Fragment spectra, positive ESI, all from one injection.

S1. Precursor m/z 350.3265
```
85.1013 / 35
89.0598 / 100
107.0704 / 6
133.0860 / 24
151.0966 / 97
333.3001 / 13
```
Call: [M+NH4]+ of C19H40O4; a weak lead is 2-[2-(2-tridecoxyethoxy)ethoxy]ethanol, CCCCCCCCCCCCCOCCOCCOCCO or something close to it. Class: Organooxygen compounds. Confidence 0.57. Eluted at 664 s.
Peak formulas, by exact mass: 85.1013: C6H13+ | 107.0704: C4H11O3+ | 151.0966: C6H15O4+ | 333.3001: C19H41O4+
Ranked candidates for C19H40O4 [M+NH4]+: 2-[2-(2-tridecoxyethoxy)ethoxy]ethanol, CCCCCCCCCCCCCOCCOCCOCCO 0.57 | other 0.43

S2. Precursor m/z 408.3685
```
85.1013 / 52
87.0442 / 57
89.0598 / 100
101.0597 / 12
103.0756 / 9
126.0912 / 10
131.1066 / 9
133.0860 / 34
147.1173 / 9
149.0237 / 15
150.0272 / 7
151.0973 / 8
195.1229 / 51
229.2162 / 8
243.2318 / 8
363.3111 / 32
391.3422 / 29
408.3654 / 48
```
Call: [M+NH4]+ of C22H46O5; a weak lead is 2-[2-[2-(2-tetradecoxyethoxy)ethoxy]ethoxy]ethanol, CCCCCCCCCCCCCCOCCOCCOCCOCCO or something close to it. Confidence 0.51. Eluted at 665 s.
Peak formulas, by exact mass: 85.1013: C6H13+ | 87.0442: C4H7O2+ | 101.0597: C5H9O2+ | 103.0756: C5H11O2+ | 131.1066: C7H15O2+ | 147.1173: C11H15+ | 151.0973: C6H15O4+ | 195.1229: C8H19O5+ | 363.3111: C20H43O5+ | 391.3422: C22H47O5+ | 408.3654: C22H50NO5+ (precursor)
Ranked candidates for C22H46O5 [M+NH4]+: 2-[2-[2-(2-tetradecoxyethoxy)ethoxy]ethoxy]ethanol, CCCCCCCCCCCCCCOCCOCCOCCOCCO 0.27 | other 0.73

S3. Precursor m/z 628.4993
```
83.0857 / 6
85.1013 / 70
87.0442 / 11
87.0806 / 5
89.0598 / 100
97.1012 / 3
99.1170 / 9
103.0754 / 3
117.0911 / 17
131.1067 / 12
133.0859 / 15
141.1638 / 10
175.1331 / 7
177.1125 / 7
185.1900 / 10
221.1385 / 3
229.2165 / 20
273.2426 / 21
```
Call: [M+NH4]+ of C32H66O10; a weak lead is CCCCCCCCCCCCCCOCCOCCOCCOCCOCCOCCOCCOCCOCCO or something close to it. Confidence 0.52. Eluted at 666 s.
Peak formulas, by exact mass: 83.0857: C6H11+ | 85.1013: C6H13+ | 87.0442: C4H7O2+ | 87.0806: C5H11O+ | 89.0598: C4H9O2+ | 99.1170: C7H15+ | 117.0911: C6H13O2+ | 131.1067: C7H15O2+ | 133.0859: C6H13O3+ | 141.1638: C10H21+ | 175.1331: C9H19O3+ | 177.1125: C8H17O4+ | 185.1900: C12H25O+ | 229.2165: C14H29O2+ | 273.2426: C16H33O3+

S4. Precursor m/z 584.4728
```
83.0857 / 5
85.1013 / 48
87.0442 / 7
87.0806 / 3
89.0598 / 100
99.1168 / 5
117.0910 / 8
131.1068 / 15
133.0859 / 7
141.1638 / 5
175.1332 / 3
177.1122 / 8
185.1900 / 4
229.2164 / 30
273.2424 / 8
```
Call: [M+NH4]+ of C30H62O9; a weak lead is CCCCCCCCCCCCCCOCCOCCOCCOCCOCCOCCOCCOCCO or something close to it. Class: Organooxygen compounds. Confidence 0.51. Eluted at 667 s.
Peak formulas, by exact mass: 83.0857: C6H11+ | 85.1013: C6H13+ | 87.0442: C4H7O2+ | 89.0598: C4H9O2+ | 99.1168: C7H15+ | 117.0910: C6H13O2+ | 131.1068: C7H15O2+ | 133.0859: C6H13O3+ | 141.1638: C10H21+ | 177.1122: C8H17O4+ | 185.1900: C12H25O+ | 229.2164: C14H29O2+ | 273.2424: C16H33O3+

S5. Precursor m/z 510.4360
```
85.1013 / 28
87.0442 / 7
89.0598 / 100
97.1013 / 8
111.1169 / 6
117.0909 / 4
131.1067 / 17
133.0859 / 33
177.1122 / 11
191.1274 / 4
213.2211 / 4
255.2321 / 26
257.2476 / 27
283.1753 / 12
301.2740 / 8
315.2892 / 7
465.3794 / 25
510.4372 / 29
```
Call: [M+NH4]+ of C27H56O7; a weak lead is CCCCCCCCCCCCCCCOCCOCCOCCOCCOCCOCCO or something close to it. Confidence 0.51. Eluted at 668 s.
Peak formulas, by exact mass: 85.1013: C6H13+ | 87.0442: C4H7O2+ | 97.1013: C7H13+ | 111.1169: C8H15+ | 117.0909: C6H13O2+ | 131.1067: C7H15O2+ | 213.2211: C14H29O+ | 255.2321: C16H31O2+ | 257.2476: C16H33O2+ | 283.1753: C12H27O7+ | 465.3794: C25H53O7+ | 510.4372: C27H60NO7+ (precursor)
Ranked candidates for C27H56O7 [M+NH4]+: CCCCCCCCCCCCCCCOCCOCCOCCOCCOCCOCCO 0.18 | CCCCCCCCCCCCOCCOCCOCCOCCOCCOCCOC(C)C 0.10 | other 0.72

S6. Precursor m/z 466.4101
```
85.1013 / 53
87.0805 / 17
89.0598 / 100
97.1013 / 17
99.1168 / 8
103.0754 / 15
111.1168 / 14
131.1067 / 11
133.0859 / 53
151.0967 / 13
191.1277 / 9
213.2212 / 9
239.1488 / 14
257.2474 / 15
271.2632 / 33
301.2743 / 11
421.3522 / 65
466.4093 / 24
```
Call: [M+NH4]+ of C25H52O6; a weak lead is CCCCCCCCCCCCCCCOCCOCCOCCOCCOCCO or something close to it. Class: Organooxygen compounds. Confidence 0.52. Eluted at 669 s.
Peak formulas, by exact mass: 85.1013: C6H13+ | 87.0805: C5H11O+ | 97.1013: C7H13+ | 99.1168: C7H15+ | 103.0754: C5H11O2+ | 111.1168: C8H15+ | 131.1067: C7H15O2+ | 151.0967: C6H15O4+ | 191.1277: C9H19O4+ | 213.2212: C14H29O+ | 239.1488: C10H23O6+ | 421.3522: C23H49O6+ | 466.4093: C25H56NO6+ (precursor)
Ranked candidates for C25H52O6 [M+NH4]+: CCCCCCCCCCCCCCCOCCOCCOCCOCCOCCO 0.44 | other 0.56

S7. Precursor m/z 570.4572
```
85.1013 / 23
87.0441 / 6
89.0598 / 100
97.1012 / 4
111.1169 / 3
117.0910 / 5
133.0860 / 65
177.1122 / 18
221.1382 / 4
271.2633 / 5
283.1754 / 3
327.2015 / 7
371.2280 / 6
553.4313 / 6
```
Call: Likely formula C29H60O9 ([M+NH4]+, ion C29H64NO9+). Class: Organooxygen compounds. Confidence 0.99. Eluted at 670 s.
Peak formulas, by exact mass: 85.1013: C6H13+ | 87.0441: C4H7O2+ | 89.0598: C4H9O2+ | 117.0910: C6H13O2+ | 133.0860: C6H13O3+ | 177.1122: C8H17O4+ | 221.1382: C10H21O5+ | 271.2633: C17H35O2+ | 327.2015: C14H31O8+ | 371.2280: C16H35O9+ | 553.4313: C29H61O9+
Ranked candidates for C29H60O9 [M+NH4]+: CCCCCCCCCCCCCOCCOCCOCCOCCOCCOCCOCCOCCO 0.24 | CCCCCCCCCCCCOCCOCCOCCOCCOCCOCCOCCOCCOC 0.04 | CC(C)CCCCCCCCCCOCCOCCOCCOCCOCCOCCOCCOCCO 0.03 | other 0.69

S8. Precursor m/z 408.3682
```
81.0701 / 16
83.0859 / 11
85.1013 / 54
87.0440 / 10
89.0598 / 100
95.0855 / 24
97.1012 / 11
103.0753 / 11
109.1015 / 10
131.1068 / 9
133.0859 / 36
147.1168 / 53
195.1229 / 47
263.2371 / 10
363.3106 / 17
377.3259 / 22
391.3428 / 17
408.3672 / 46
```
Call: Tentative composition C22H50NO5+. Confidence 0.55. Eluted at 671 s.
Peak formulas, by exact mass: 81.0701: C6H9+ | 83.0859: C6H11+ | 85.1013: C6H13+ | 87.0440: C4H7O2+ | 95.0855: C7H11+ | 97.1012: C7H13+ | 103.0753: C5H11O2+ | 109.1015: C8H13+ | 131.1068: C7H15O2+ | 147.1168: C11H15+ | 195.1229: C8H19O5+ | 363.3106: C20H43O5+ | 377.3259: C21H45O5+ | 391.3428: C22H47O5+ | 408.3672: C22H50NO5+ (precursor)
Ranked candidates for C22H46O5 [M+NH4]+: 2-[2-[2-(2-tetradecoxyethoxy)ethoxy]ethoxy]ethanol, CCCCCCCCCCCCCCOCCOCCOCCOCCO 0.26 | other 0.74

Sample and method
Source given for the study: environmental samples
MS platform: Q Exactive
Study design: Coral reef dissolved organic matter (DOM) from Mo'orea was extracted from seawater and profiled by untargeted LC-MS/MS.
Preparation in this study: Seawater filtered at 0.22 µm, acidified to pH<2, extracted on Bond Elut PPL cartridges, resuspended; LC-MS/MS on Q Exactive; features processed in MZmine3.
Method: Q Exactive LC-MS/MS, PPL extract
Setting: coral reef, Mo'orea
Material: seawater DOM (PPL extract)
Title: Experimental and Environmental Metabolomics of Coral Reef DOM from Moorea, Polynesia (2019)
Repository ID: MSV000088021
